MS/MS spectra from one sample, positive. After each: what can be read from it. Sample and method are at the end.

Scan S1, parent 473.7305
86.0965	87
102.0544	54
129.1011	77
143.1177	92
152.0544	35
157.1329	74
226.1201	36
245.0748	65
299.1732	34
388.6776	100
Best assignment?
By mass alone: 102.0544 C4H8NO2+, 86.0965 C5H12N+. Often a marker: 86.0965 (leucine or isoleucine immonium); isomers are possible. Formula: undetermined. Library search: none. Retention time: 1.3 min.

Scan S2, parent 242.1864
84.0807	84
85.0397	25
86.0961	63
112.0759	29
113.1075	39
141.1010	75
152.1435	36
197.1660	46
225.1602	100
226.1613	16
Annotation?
Likely formula C12H23N3O2 ([M+H]+, ion C12H24N3O2+). Retention time: 1.3 min.
Peaks:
84.0807: C5H10N+
85.0397: C3H5N2O+
86.0961: C5H12N+
112.0759: C6H10NO+
113.1075: C6H13N2+
152.1435: C10H18N+ (loss of C2H6N2O2)
197.1660: C11H21N2O+ (loss of CH3NO)
225.1602: C12H21N2O2+ (loss of NH3)
Candidates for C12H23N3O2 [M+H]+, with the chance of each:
3-(4-aminobutyl)-6-(2-methylpropyl)piperazine-2,5-dione, CC(C)CC1NC(=O)C(CCCCN)NC1=O, p=0.40
3-(4-aminobutyl)-6-[(2S)-butan-2-yl]piperazine-2,5-dione, CCC(C)C1NC(=O)C(CCCCN)NC1=O (in silico), p=0.10
none of these, p=0.50

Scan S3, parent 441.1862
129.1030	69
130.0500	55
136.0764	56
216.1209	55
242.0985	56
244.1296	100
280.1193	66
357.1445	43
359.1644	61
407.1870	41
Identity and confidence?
Likely formula C20H28N2O9 ([M+H]+, ion C20H29N2O9+). Likely class: Carboxylic acids and derivatives. A better scan would help confirm this. Retention time: 1.4 min.
Peaks:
129.1030: C6H13N2O+
130.0500: C5H8NO3+
136.0764: C8H10NO+
280.1193: C14H18NO5+
357.1445: C19H21N2O5+ (loss of CH8O4)
Candidates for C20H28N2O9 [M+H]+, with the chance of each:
O=C(CNC(Cc1ccc(O)cc1)C(=O)N1CCCC1C(=O)O)C(O)C(O)C(O)CO (in silico), p=0.06
O=C(O)C1CCCN1C(=O)C(Cc1ccc(O)cc1)NCC1(O)OC(CO)C(O)C1O (in silico), p=0.05
none of these, p=0.89

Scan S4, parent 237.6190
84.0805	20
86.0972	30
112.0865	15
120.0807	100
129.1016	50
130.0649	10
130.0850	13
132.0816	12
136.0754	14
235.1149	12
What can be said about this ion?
Formula: undetermined. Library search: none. Retention time: 1.4 min.

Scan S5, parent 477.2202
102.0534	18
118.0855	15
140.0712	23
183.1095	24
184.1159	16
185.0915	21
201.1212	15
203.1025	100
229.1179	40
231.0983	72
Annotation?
Likely magnesium adduct ion: MgC15H39N3O10S+. Retention time: 1.4 min.

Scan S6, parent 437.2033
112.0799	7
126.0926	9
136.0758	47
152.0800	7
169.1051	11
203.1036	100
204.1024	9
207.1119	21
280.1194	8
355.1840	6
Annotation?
Ion formula probably C20H29N4O7+. A better scan would help confirm this. Retention time: 1.4 min.
Peaks:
136.0758: C8H10NO+
203.1036: C8H15N2O4+
204.1024: C12H14NO2+
207.1119: C11H15N2O2+
280.1194: C14H18NO5+

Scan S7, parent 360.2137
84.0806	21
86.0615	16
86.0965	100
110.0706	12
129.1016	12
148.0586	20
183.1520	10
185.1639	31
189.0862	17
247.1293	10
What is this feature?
Likely formula C16H29N3O6 ([M+H]+, ion C16H30N3O6+). Retention time: 1.5 min.
Peaks:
84.0806: C5H10N+
86.0965: C5H12N+
110.0706: C5H8N3+
129.1016: C6H13N2O+
185.1639: C10H21N2O+
189.0862: C7H13N2O4+
247.1293: C10H19N2O5+
Candidates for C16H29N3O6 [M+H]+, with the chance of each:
Leu-Asp-Leu, CC(C)CC(N)C(=O)NC(CC(=O)O)C(=O)NC(CC(C)C)C(=O)O, p=0.14
Ile-Val-Glu, CCC(C)C(N)C(=O)NC(C(=O)NC(CCC(=O)O)C(=O)O)C(C)C, p=0.11
Leu-Val-Glu, CC(C)CC(N)C(=O)NC(C(=O)NC(CCC(=O)O)C(=O)O)C(C)C, p=0.05
Val-Ile-Glu, CCC(C)C(NC(=O)C(N)C(C)C)C(=O)NC(CCC(=O)O)C(=O)O, p=0.05
none of these, p=0.65

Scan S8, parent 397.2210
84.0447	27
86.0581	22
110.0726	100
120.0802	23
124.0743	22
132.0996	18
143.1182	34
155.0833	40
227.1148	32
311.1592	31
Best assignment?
Ion formula probably C17H29N6O5+. A better scan would help confirm this. Retention time: 1.5 min.
Peaks:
84.0447: C4H6NO+
120.0802: C8H10N+
124.0743: C5H8N4+•
143.1182: C7H15N2O+
227.1148: C9H15N4O3+
311.1592: C15H23N2O5+ (loss of C2H6N4)

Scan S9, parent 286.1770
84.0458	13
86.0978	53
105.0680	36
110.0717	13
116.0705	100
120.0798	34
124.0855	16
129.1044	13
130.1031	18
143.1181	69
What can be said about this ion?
Ion formula probably C13H24N3O4+. Retention time: 1.5 min.
Peaks:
110.0717: C5H8N3+
116.0705: C5H10NO2+
120.0798: C8H10N+
143.1181: C7H15N2O+
Candidates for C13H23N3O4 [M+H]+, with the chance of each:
CC(C)CC(N)C(=O)NCC(=O)N1CCCC1C(=O)O, p=0.32
Gly-Leu-Pro, CC(C)CC(NC(=O)CN)C(=O)N1CCCC1C(=O)O, p=0.07
Gly-Ile-Pro, CCC(C)C(NC(=O)CN)C(=O)N1CCCC1C(=O)O, p=0.04
none of these, p=0.57

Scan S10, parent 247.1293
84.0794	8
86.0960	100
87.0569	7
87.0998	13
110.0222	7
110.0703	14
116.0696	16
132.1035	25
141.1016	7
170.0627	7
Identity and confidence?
Likely formula C10H18N2O5 ([M+H]+, ion C10H19N2O5+). Likely class: Carboxylic acids and derivatives. Retention time: 1.5 min.
Peaks:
86.0960: C5H12N+
116.0696: C5H10NO2+
141.1016: C7H13N2O+
Candidates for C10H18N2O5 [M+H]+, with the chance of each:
Asp-Ile, CCC(C)C(NC(=O)C(N)CC(=O)O)C(=O)O, p=0.06
Leu-Asp, CC(C)CC(N)C(=O)NC(CC(=O)O)C(=O)O, p=0.04
aspartylleucine, CC(C)CC(NC(=O)C(N)CC(=O)O)C(=O)O, p=0.03
none of these, p=0.87

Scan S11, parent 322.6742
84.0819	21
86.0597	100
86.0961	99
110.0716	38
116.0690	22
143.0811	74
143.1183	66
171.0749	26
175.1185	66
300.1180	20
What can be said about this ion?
By mass alone: 86.0961 C5H12N+, 86.0597 C4H8NO+. Often a marker: 86.0961 (leucine or isoleucine immonium); isomers are possible. Formula: undetermined. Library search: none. Retention time: 1.5 min.

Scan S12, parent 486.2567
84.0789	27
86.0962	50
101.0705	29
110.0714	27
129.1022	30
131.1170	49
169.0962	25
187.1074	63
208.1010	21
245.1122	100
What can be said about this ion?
Ion formula probably C21H36N5O8+. A better scan would help confirm this. Retention time: 1.6 min.
Peaks:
86.0962: C5H12N+
101.0705: C4H9N2O+
110.0714: C5H8N3+
129.1022: C6H13N2O+
131.1170: C6H15N2O+
187.1074: C8H15N2O3+
245.1122: C10H17N2O5+

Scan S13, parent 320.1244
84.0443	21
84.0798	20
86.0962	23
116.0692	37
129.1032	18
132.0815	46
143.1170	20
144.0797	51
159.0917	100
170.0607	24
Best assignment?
Likely Tryptophyl-Aspartate, NC(Cc1c[nH]c2ccccc12)C(=O)NC(CC(=O)O)C(=O)O or a close isomer (C15H17N3O5, [M+H]+). Likely class: Carboxylic acids and derivatives. Retention time: 1.6 min.
Peaks:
84.0443: C4H6NO+
84.0798: C5H10N+
86.0962: C5H12N+
129.1032: C6H13N2O+
132.0815: C9H10N+
159.0917: C10H11N2+
170.0607: C11H8NO+
Candidates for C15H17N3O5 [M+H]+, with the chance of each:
Tryptophyl-Aspartate, NC(Cc1c[nH]c2ccccc12)C(=O)NC(CC(=O)O)C(=O)O, p=0.72
none of these, p=0.28

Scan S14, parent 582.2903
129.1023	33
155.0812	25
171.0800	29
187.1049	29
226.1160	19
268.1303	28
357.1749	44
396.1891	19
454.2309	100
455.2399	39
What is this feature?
Ion formula probably C25H40N7O9+. A better scan would help confirm this. Retention time: 1.6 min.
Peaks:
129.1023: C6H13N2O+
155.0812: C7H11N2O2+
171.0800: C12H11O+
454.2309: C20H32N5O7+

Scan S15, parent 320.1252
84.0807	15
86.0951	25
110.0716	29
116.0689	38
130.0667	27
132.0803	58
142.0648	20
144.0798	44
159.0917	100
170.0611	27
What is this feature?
Likely Tryptophyl-Aspartate, NC(Cc1c[nH]c2ccccc12)C(=O)NC(CC(=O)O)C(=O)O or a close isomer (C15H17N3O5, [M+H]+). Likely class: Carboxylic acids and derivatives. Retention time: 1.6 min.
Peaks:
84.0807: C5H10N+
110.0716: C5H8N3+
132.0803: C9H10N+
142.0648: C10H8N+
144.0798: C10H10N+
159.0917: C10H11N2+
Candidates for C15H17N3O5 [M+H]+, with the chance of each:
Tryptophyl-Aspartate, NC(Cc1c[nH]c2ccccc12)C(=O)NC(CC(=O)O)C(=O)O, p=0.72
none of these, p=0.28

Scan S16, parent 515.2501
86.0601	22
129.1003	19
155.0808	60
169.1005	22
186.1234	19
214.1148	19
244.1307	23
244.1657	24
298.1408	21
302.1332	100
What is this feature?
By mass alone: 169.1005 C13H13+, 86.0601 C4H8NO+. Formula: undetermined. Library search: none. Retention time: 1.6 min.

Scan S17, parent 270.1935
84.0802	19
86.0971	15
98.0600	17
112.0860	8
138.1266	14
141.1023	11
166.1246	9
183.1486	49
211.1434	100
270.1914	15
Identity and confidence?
[M+H]+ of C12H23N5O2; a weak lead is cyclo(L-Leu-Arg), CC(C)CC1NC(=O)C(CCCNC(=N)N)NC1=O or something close to it. Retention time: 1.6 min.
Peaks:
84.0802: C5H10N+
86.0971: C5H12N+
98.0600: C5H8NO+
112.0860: C5H10N3+
141.1023: C7H13N2O+
183.1486: C10H19N2O+ (loss of C2H5N3O)
211.1434: C11H19N2O2+ (loss of CH5N3)
270.1914: C12H24N5O2+ precursor
Candidates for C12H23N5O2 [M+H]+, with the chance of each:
cyclo(L-Leu-Arg), CC(C)CC1NC(=O)C(CCCNC(=N)N)NC1=O, p=0.44
CCC(C)C1NC(=O)C(CCCNC(=N)N)NC1=O (in silico), p=0.07
none of these, p=0.49

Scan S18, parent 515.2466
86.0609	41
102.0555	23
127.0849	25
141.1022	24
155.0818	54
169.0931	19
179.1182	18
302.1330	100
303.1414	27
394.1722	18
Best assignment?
Likely formula C21H34N6O9 ([M+H]+, ion C21H35N6O9+). A better scan would help confirm this. Retention time: 1.6 min.
Peaks:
86.0609: C4H8NO+
102.0555: C4H8NO2+
141.1022: C7H13N2O+
155.0818: C7H11N2O2+
179.1182: C10H15N2O+
394.1722: C17H24N5O6+
Candidates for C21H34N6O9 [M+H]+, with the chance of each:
CC(C)C(NC(=O)C(N)CC(N)=O)C(=O)N1CCCC1C(=O)NCC(=O)NC(CCC(=O)O)C(=O)O (in silico), p=0.11
none of these, p=0.89

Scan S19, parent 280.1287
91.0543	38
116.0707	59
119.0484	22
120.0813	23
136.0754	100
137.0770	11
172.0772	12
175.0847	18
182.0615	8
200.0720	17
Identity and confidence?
[M+H]+ of C13H17N3O4; a weak lead is asparaginyl-phenylalanine, NC(=O)CC(N)C(=O)NC(Cc1ccccc1)C(=O)O or something close to it. Likely class: Carboxylic acids and derivatives. Retention time: 1.7 min.
Peaks:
91.0543: C7H7+
116.0707: C5H10NO2+
119.0484: C8H7O+
120.0813: C8H10N+
136.0754: C8H10NO+

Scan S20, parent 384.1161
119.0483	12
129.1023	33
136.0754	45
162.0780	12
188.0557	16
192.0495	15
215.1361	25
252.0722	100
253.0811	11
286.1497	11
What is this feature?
Likely S-N6-succinyladenosine, O=C(O)CC(Nc1ncnc2c1ncn2C1OC(CO)C(O)C1O)C(=O)O (C14H17N5O8, [M+H]+). Likely class: Purine nucleosides. Retention time: 1.7 min.
Peaks:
119.0483: C8H7O+
129.1023: C6H13N2O+
136.0754: C8H10NO+
162.0780: C7H8N5+
192.0495: C6H10NO6+
252.0722: C9H10N5O4+
253.0811: C11H13N2O5+
Candidates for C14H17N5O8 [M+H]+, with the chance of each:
S-N6-succinyladenosine, O=C(O)CC(Nc1ncnc2c1ncn2C1OC(CO)C(O)C1O)C(=O)O, p=0.78
none of these, p=0.22

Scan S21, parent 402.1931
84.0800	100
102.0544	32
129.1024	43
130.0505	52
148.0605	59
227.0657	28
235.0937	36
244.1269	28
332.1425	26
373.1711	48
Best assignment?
By mass alone: 130.0505 C5H8NO3+, 129.1024 C6H13N2O+, 102.0544 C4H8NO2+, 84.0800 C5H10N+. Often a marker: 84.0800 (lysine or pipecolate immonium); isomers are possible. Formula: undetermined. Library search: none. Retention time: 1.7 min.

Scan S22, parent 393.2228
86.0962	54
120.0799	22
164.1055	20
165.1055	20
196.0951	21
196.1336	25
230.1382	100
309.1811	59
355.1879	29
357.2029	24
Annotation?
Ion formula probably C17H33N2O8+. Retention time: 1.7 min.
Peaks:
86.0962: C5H12N+
120.0799: C8H10N+
196.1336: C11H18NO2+
230.1382: C11H20NO4+
309.1811: C16H25N2O4+ (loss of CH8O4)
357.2029: C17H29N2O6+ (loss of 2 H2O)

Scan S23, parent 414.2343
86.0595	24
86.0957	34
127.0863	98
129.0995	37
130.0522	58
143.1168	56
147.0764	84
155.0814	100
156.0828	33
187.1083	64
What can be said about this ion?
Ion formula probably C18H32N5O6+. Retention time: 1.7 min.
Peaks:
86.0595: C4H8NO+
86.0957: C5H12N+
127.0863: C6H11N2O+
130.0522: C8H6N2+•
147.0764: C5H11N2O3+
155.0814: C7H11N2O2+
187.1083: C8H15N2O3+
Candidates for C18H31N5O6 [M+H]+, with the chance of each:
CC(C)CC(NC(=O)CNC(=O)C1CCCN1)C(=O)NC(CCC(N)=O)C(=O)O, p=0.32
none of these, p=0.68

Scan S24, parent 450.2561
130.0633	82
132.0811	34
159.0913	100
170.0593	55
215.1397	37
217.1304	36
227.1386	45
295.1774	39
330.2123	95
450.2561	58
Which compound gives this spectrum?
By mass alone: 159.0913 C10H11N2+, 132.0811 C9H10N+. Often a marker: 159.0913 (tryptophan immonium); isomers are possible. Formula: undetermined. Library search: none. Retention time: 1.7 min.

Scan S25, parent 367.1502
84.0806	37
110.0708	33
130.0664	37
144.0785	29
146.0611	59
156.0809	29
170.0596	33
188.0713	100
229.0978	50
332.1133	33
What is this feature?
Tentatively 1-beta-D-Glucopyranosyl-L-tryptophan, NC(Cc1cn(C2OC(CO)C(O)C(O)C2O)c2ccccc12)C(=O)O (C17H22N2O7, [M+H]+). Likely class: Nucleoside and nucleotide analogues. Retention time: 1.8 min.
Peaks:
84.0806: C5H10N+
156.0809: C11H10N+
170.0596: C11H8NO+
188.0713: C11H10NO2+
229.0978: C13H13N2O2+
332.1133: C17H18NO6+ (loss of H2O + NH3)
Candidates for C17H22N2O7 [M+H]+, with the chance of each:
1-beta-D-Glucopyranosyl-L-tryptophan, NC(Cc1cn(C2OC(CO)C(O)C(O)C2O)c2ccccc12)C(=O)O, p=0.67
Tryptophan 2-C-mannoside, NC(Cc1c(C2OC(CO)C(O)C(O)C2O)[nH]c2ccccc12)C(=O)O, p=0.09
none of these, p=0.24

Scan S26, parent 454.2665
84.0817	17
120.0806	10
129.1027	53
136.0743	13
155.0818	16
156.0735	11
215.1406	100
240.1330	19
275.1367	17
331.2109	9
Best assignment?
Likely formula C21H35N5O6 ([M+H]+, ion C21H36N5O6+). Likely class: Polypeptides. A better scan would help confirm this. Retention time: 1.8 min.
Peaks:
84.0817: C5H10N+
120.0806: C8H10N+
129.1027: C6H13N2O+
136.0743: C6H8N4+•
155.0818: C7H11N2O2+
215.1406: C13H17N3+•
240.1330: C11H18N3O3+
Candidates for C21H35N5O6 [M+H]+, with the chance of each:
CC(C)C(NC(=O)C1CCCN1C(=O)C(CCCCN)NC(=O)C1CCC(=O)N1)C(=O)O (in silico), p=0.18
none of these, p=0.82

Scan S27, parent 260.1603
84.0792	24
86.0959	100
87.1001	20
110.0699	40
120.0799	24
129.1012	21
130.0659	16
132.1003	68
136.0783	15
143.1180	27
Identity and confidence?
Likely formula C11H21N3O4 ([M+H]+, ion C11H22N3O4+). Retention time: 1.8 min.

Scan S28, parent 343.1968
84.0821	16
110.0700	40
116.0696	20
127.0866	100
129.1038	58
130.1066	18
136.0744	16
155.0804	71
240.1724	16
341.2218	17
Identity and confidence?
Ion formula probably C15H27N4O5+. A better scan would help confirm this. Retention time: 1.8 min.

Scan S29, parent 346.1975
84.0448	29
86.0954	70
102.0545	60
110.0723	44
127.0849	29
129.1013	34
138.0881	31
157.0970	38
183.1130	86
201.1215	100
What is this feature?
Likely formula C15H27N3O6 ([M+H]+, ion C15H28N3O6+). Retention time: 1.9 min.
Peaks:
84.0448: C4H6NO+
86.0954: C5H12N+
102.0545: C4H8NO2+
129.1013: C6H13N2O+
138.0881: C3H12N3O3+
157.0970: C7H13N2O2+
183.1130: C9H15N2O2+
Candidates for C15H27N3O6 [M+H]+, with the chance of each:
Glu-Val-Val, CC(C)C(NC(=O)C(NC(=O)C(N)CCC(=O)O)C(C)C)C(=O)O, p=0.10
none of these, p=0.90

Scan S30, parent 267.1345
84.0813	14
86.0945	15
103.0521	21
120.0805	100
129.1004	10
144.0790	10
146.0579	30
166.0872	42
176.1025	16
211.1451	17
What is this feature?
Ion formula probably C13H19N2O4+. Likely class: Carboxylic acids and derivatives. Retention time: 1.9 min.
Peaks:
84.0813: C5H10N+
120.0805: C8H10N+
166.0872: C9H12NO2+
211.1451: C11H19N2O2+ (loss of C2O2)

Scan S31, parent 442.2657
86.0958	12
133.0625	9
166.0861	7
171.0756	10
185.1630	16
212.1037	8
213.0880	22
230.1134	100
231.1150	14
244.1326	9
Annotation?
Ion formula probably C20H36N5O6+. Retention time: 1.9 min.
Peaks:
86.0958: C5H12N+
166.0861: C9H12NO2+
171.0756: C7H11N2O3+
212.1037: C9H14N3O3+
213.0880: C9H13N2O4+
230.1134: C9H16N3O4+

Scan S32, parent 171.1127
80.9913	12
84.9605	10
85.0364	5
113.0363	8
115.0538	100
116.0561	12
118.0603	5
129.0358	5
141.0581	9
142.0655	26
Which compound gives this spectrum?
Ion formula probably C8H15N2O2+. Much of the strong signal is not assigned to this ion. Retention time: 1.9 min.

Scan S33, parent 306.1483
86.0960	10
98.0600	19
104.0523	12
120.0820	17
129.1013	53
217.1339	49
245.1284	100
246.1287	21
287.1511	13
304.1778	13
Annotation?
Ion formula probably C12H24N3O4S+. A better scan would help confirm this. Retention time: 1.9 min.

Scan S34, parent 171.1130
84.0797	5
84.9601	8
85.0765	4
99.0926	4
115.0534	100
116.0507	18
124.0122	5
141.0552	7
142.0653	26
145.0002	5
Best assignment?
Ion formula probably C8H15N2O2+. Much of the strong signal is not assigned to this ion. Retention time: 1.9 min.

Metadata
Mass spectrometer: maXis
Preparation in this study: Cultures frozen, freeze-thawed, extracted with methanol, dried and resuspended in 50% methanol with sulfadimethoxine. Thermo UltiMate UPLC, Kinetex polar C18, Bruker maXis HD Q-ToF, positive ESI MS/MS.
Sample metadata: strain: Bacteroides sp. D20; run type: medium control; extract: methanol; time: 72 h anaerobic incubation; method: polar C18 reverse phase, positive ESI, maXis Q-ToF; medium: reinforced clostridial medium with bile salts
Title: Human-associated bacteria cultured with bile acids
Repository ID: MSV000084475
